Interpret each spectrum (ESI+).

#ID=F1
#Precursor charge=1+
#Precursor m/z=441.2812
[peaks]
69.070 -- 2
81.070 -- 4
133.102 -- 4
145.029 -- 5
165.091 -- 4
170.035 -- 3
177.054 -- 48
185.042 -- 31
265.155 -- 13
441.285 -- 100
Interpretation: By mass alone: 165.091 C10H13O2+, 81.070 C6H9+, 69.070 C5H9+. Eluted at 6.9 min.

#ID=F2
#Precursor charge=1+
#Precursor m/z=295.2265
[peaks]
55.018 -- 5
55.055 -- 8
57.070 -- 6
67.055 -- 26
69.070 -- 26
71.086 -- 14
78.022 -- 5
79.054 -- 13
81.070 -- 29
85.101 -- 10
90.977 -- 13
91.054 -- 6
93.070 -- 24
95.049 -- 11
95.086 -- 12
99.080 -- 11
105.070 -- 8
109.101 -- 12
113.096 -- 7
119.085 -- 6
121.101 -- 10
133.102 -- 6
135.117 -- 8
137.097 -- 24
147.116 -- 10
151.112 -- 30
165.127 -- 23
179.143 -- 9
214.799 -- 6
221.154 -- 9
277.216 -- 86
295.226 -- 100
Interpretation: C18H31O3+; most likely C18H30O3 as [M+H]+. No structure assigned. Eluted at 8.4 min.
Peak assignments: 55.018: C3H3O+; 55.055: C4H7+; 57.070: C4H9+; 67.055: C5H7+; 69.070: C5H9+; 71.086: C5H11+; 79.054: C6H7+; 81.070: C6H9+; 85.101: C6H13+; 91.054: C7H7+; 93.070: C7H9+; 95.049: C6H7O+; 95.086: C7H11+; 99.080: C6H11O+ (loss of C12H20O2); 105.070: C8H9+ (loss of C10H22O3); 109.101: C8H13+ (loss of C10H18O3); 113.096: C7H13O+ (loss of C11H18O2); 119.085: C9H11+ (loss of C9H20O3); 121.101: C9H13+ (loss of C9H18O3); 135.117: C10H15+ (loss of C8H16O3); 137.097: C9H13O+ (loss of C9H18O2); 147.116: C11H15+ (loss of C7H16O3); 151.112: C10H15O+ (loss of C8H16O2); 165.127: C11H17O+ (loss of C7H14O2); 179.143: C12H19O+ (loss of C6H12O2); 221.154: C14H21O2+ (loss of C4H10O); 277.216: C18H29O2+ (loss of H2O); 295.226: C18H31O3+ (precursor)

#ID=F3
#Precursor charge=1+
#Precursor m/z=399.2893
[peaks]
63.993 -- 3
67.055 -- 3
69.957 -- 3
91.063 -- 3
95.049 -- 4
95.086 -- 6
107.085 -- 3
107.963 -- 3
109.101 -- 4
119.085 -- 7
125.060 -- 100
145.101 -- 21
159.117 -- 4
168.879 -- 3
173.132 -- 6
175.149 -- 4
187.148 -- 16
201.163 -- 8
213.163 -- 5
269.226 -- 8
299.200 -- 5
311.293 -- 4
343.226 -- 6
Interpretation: Ion formula probably C26H39O3+. Eluted at 7.7 min.
Peak assignments: 95.086: C7H11+; 109.101: C8H13+; 119.085: C9H11+; 125.060: C7H9O2+; 145.101: C11H13+; 159.117: C12H15+; 173.132: C13H17+; 187.148: C14H19+; 201.163: C15H21+ (loss of C11H18O3); 213.163: C16H21+ (loss of C10H18O3); 269.226: C20H29+ (loss of C6H10O3); 299.200: C20H27O2+ (loss of C6H12O); 343.226: C22H31O3+ (loss of C4H8)
Possible structures for C26H38O3 [M+H]+ (probability): 0.05 CC(C=C1CCOC1=O)C1CCC2C3CCC4CC(=O)CCC4(C)C3CCC12C; 0.05 CC1=CC(=O)C(C(C)C2CCC3C4CC=C5CC(O)CCC5(C)C4CCC23C)O1; 0.90 none of these

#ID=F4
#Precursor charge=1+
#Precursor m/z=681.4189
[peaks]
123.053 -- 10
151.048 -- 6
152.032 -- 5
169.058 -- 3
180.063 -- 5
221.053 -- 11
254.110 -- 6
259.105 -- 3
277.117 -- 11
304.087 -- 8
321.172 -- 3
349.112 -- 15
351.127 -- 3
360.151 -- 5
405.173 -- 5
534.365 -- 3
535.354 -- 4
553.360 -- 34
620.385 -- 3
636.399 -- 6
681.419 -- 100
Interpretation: C36H58N4NaO7+; most likely C36H58N4O7 as [M+Na]+. No structure assigned. Eluted at 6.9 min.
Peak assignments: 123.053: C4H8N2NaO+; 151.048: C5H8N2NaO2+; 152.032: C5H7NNaO3+; 169.058: C5H10N2NaO3+; 180.063: C7H11NNaO3+; 221.053: C8H10N2NaO4+; 254.110: C9H17N3NaO4+; 259.105: C12H16N2NaO3+; 349.112: C13H18N4NaO6+; 351.127: C13H20N4NaO6+; 360.151: C27H20O+•; 405.173: C17H26N4NaO6+; 534.365: C31H49N3NaO3+ (loss of C5H9NO4); 535.354: C33H47N2O4+ (loss of C3H11N2NaO3); 636.399: C35H55N3NaO6+ (loss of CH3NO); 681.419: C36H58N4NaO7+ (precursor)
Possible structures for C36H58N4O7 [M+Na]+ (probability): 0.50 Fusaristatin A, C=C1NC(=O)C(C)C(CCC(C)C(=O)C=CC(C)=CCCC(C)CCCCCC)OC(=O)C(CCC(N)=O)NC(=O)C(C)CNC1=O; 0.50 none of these

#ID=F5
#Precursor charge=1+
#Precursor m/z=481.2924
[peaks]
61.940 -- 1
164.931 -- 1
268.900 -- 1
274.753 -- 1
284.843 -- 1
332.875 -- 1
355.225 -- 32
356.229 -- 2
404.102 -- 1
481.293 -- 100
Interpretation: Ranked ion formulas (unconfirmed): C23H46O8P+, score 0.30. Eluted at 7.8 min.

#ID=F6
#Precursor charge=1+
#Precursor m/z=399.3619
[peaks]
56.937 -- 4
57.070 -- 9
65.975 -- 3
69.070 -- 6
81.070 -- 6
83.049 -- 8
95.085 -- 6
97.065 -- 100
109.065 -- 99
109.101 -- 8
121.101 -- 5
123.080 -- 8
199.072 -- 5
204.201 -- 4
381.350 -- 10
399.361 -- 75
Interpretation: [M+H]+ of C28H46O; a weak lead is CCC(C)CCCC(C)C1CCC2C3CCC4=CC(=O)CCC4(C)C3CCC12C or something close to it. Eluted at 10.2 min.
Peak assignments: 57.070: C4H9+; 69.070: C5H9+; 81.070: C6H9+; 83.049: C5H7O+; 95.085: C7H11+; 97.065: C6H9O+; 109.065: C7H9O+; 109.101: C8H13+; 121.101: C9H13+; 123.080: C8H11O+; 381.350: C28H45+ (loss of H2O); 399.361: C28H47O+ (precursor)
Possible structures for C28H46O [M+H]+ (probability): 0.30 campest-4-en-3-one, CC(C)C(C)CCC(C)C1CCC2C3CCC4=CC(=O)CCC4(C)C3CCC12C; 0.07 CCC(C)CCCC(C)C1CCC2C3CCC4=CC(=O)CCC4(C)C3CCC12C; 0.04 CCC(CCCC1CCC2C3CCC4=CC(=O)CCC4(C)C3CCC12C)C(C)C; 0.03 CC(C)CCCC(C)C1CCC2C3C(C)CC4=CC(=O)CCC4(C)C3CCC12C; 0.56 none of these

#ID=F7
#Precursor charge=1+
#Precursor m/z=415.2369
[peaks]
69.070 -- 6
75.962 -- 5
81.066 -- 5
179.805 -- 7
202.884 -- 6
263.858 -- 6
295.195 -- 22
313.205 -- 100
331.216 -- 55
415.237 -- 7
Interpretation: By mass alone: 69.070 C5H9+. Ranked ion formulas (unconfirmed): C18H41O6P2+, score 0.32; C19H35N4O4S+, score 0.14. Eluted at 7.8 min.

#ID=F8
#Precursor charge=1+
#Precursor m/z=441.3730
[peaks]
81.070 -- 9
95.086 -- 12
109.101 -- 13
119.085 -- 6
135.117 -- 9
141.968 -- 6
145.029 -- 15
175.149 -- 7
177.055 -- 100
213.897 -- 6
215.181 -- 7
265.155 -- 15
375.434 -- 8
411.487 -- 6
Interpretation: Ion formula probably C30H49O2+. The call may need more than this one scan. Much of the strong signal is not assigned to this ion. Eluted at 8.4 min.

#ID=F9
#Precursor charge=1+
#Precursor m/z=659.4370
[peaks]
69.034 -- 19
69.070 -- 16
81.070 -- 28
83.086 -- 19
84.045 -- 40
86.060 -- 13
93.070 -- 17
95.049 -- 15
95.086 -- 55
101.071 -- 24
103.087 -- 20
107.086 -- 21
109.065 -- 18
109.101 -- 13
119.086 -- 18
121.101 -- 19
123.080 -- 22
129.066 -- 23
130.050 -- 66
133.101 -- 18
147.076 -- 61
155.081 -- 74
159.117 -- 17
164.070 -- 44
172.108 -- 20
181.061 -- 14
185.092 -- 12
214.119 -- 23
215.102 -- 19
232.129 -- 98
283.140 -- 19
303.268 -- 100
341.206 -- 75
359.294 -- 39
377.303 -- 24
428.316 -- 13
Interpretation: [M+H]+ of C36H58N4O7; a weak lead is Fusaristatin A, C=C1NC(=O)C(C)C(CCC(C)C(=O)C=CC(C)=CCCC(C)CCCCCC)OC(=O)C(CCC(N)=O)NC(=O)C(C)CNC1=O or something close to it. Eluted at 6.9 min.
Peak assignments: 69.034: C4H5O+; 69.070: C5H9+; 81.070: C6H9+; 83.086: C6H11+; 84.045: C4H6NO+; 86.060: C4H8NO+; 93.070: C7H9+; 95.049: C6H7O+; 95.086: C7H11+; 101.071: C4H9N2O+; 103.087: C4H11N2O+; 107.086: C8H11+; 109.065: C7H9O+; 109.101: C8H13+; 119.086: C9H11+; 121.101: C9H13+; 123.080: C8H11O+; 129.066: C5H9N2O2+; 130.050: C5H8NO3+; 133.101: C10H13+; 147.076: C5H11N2O3+; 155.081: C7H11N2O2+; 159.117: C12H15+; 164.070: C9H10NO2+; 172.108: C7H14N3O2+; 181.061: C8H9N2O3+; 185.092: C8H13N2O3+; 214.119: C9H16N3O3+; 215.102: C9H15N2O4+; 232.129: C9H18N3O4+; 283.140: C12H19N4O4+; 303.268: C21H35O+; 341.206: C17H29N2O5+; 359.294: C24H39O2+; 428.316: C27H42NO3+
Possible structures for C36H58N4O7 [M+H]+ (probability): 0.68 Fusaristatin A, C=C1NC(=O)C(C)C(CCC(C)C(=O)C=CC(C)=CCCC(C)CCCCCC)OC(=O)C(CCC(N)=O)NC(=O)C(C)CNC1=O; 0.32 none of these

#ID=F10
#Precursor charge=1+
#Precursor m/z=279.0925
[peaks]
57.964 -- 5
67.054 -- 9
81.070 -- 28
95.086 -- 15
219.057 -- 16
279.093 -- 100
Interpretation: By mass alone: 67.054 C5H7+. Eluted at 9.5 min.

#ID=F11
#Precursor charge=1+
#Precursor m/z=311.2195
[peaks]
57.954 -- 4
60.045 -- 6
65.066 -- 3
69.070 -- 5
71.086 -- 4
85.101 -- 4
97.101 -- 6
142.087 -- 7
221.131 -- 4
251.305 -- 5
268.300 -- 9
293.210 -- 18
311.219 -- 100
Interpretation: Losses from the precursor: H2O to 293.210. By mass alone: 97.101 C7H13+, 85.101 C6H13+, 71.086 C5H11+, 69.070 C5H9+, 60.045 C2H6NO+. Eluted at 6.8 min.

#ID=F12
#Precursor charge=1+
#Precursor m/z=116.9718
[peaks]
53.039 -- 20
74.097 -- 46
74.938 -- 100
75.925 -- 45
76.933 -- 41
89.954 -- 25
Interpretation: Reads as inorganic or metal-containing ion. Eluted at 9.9 min.

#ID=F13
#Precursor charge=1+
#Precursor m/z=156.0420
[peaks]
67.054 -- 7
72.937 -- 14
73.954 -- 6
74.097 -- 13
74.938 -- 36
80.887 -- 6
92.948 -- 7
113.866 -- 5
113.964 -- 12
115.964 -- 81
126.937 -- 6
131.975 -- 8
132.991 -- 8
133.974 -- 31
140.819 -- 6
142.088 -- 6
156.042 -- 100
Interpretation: Reads as inorganic or metal-containing ion. Eluted at 10.3 min.

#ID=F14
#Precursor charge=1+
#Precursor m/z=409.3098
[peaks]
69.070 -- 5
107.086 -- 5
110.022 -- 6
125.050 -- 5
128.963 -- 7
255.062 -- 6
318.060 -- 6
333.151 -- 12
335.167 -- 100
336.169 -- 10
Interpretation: By mass alone: 107.086 C8H11+, 69.070 C5H9+. Eluted at 7.4 min.

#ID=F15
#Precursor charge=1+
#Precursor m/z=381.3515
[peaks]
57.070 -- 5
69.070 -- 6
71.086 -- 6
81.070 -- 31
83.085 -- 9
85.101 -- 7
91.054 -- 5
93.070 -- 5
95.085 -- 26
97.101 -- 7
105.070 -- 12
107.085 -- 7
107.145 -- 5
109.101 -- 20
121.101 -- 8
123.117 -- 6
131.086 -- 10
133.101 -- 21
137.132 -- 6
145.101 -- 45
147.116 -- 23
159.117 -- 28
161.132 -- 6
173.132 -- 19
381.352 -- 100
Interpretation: C28H45+; most likely C28H48O2 as [M+H-2H2O]+. No structure assigned. Eluted at 8.9 min.
Peak assignments: 57.070: C4H9+; 69.070: C5H9+; 71.086: C5H11+; 81.070: C6H9+; 83.085: C6H11+; 85.101: C6H13+; 91.054: C7H7+; 93.070: C7H9+; 95.085: C7H11+; 97.101: C7H13+; 105.070: C8H9+; 107.085: C8H11+; 109.101: C8H13+; 121.101: C9H13+; 123.117: C9H15+; 131.086: C10H11+; 133.101: C10H13+; 137.132: C10H17+; 145.101: C11H13+; 147.116: C11H15+; 159.117: C12H15+; 161.132: C12H17+; 173.132: C13H17+; 381.352: C28H45+ (precursor)
Possible structures for C28H48O2 [M+H-2H2O]+ (probability): 0.10 CC(C)C(C)CCC(C)C1CCC2C3C(O)C=C4CC(O)CCC4(C)C3CCC12C; 0.90 none of these

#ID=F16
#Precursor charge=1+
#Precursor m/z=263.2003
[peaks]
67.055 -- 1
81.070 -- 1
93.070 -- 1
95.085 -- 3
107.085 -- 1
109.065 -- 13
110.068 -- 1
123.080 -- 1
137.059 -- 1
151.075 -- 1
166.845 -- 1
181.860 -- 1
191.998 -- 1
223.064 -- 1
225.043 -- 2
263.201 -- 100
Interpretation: Ion formula probably C17H27O2+. Eluted at 7.6 min.
Peak assignments: 67.055: C5H7+ (loss of C12H20O2); 81.070: C6H9+ (loss of C11H18O2); 93.070: C7H9+ (loss of C10H18O2); 95.085: C7H11+ (loss of C10H16O2); 107.085: C8H11+ (loss of C9H16O2); 109.065: C7H9O+ (loss of C10H18O); 123.080: C8H11O+ (loss of C9H16O); 137.059: C8H9O2+ (loss of C9H18); 151.075: C9H11O2+ (loss of C8H16); 263.201: C17H27O2+ (precursor)

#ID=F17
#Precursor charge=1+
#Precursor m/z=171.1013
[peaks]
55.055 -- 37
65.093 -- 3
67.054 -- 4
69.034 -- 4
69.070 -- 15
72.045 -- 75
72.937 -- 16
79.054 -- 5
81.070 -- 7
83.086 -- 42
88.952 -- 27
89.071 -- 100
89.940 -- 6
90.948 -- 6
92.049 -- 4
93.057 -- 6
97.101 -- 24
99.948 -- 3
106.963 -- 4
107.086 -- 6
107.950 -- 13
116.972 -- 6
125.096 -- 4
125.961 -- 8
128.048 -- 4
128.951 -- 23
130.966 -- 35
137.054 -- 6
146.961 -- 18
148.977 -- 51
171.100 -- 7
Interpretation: Ion formula probably C9H15O3+. May be an in-source fragment. Much of the strong signal is not assigned to this ion. Eluted at 6.9 min.

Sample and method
Source given for the study: C57BL/6N
Instrument: Q Exactive
Preparation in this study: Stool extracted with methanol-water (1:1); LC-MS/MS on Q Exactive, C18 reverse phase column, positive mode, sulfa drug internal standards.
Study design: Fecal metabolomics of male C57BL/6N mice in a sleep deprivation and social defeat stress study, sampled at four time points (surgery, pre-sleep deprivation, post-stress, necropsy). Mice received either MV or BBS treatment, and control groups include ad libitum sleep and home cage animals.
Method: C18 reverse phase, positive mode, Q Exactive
Time: post stress
Material: rodent bedding
Extract: methanol-water (1:1)
Latitude and longitude as deposited: 42.06 N, 87.67 W
Study: ONR Primary - Stool
